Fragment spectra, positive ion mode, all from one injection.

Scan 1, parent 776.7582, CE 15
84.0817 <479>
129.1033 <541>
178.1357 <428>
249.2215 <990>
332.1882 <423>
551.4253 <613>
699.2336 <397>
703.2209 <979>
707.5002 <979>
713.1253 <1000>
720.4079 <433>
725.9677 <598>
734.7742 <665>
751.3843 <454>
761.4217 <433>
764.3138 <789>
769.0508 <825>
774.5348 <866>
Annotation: Formula: undetermined. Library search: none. The spectrum may be mixed. RT 7.0 min.

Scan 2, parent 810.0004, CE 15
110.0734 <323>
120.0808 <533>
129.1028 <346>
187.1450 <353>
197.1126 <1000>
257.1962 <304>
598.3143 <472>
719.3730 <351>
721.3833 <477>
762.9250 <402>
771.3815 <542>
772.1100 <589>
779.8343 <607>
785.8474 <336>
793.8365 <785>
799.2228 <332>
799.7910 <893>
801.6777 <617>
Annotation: Formula: undetermined. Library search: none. The spectrum may be mixed. RT 7.1 min.

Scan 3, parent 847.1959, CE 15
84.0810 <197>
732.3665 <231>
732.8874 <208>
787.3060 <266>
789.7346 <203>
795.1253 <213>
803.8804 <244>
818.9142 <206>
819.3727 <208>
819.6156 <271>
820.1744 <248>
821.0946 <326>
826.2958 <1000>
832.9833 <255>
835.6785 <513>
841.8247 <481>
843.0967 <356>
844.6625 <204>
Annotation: Formula: undetermined. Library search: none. The spectrum may be mixed. RT 7.1 min.

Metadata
MS platform: Waters SYNAPT G2-S
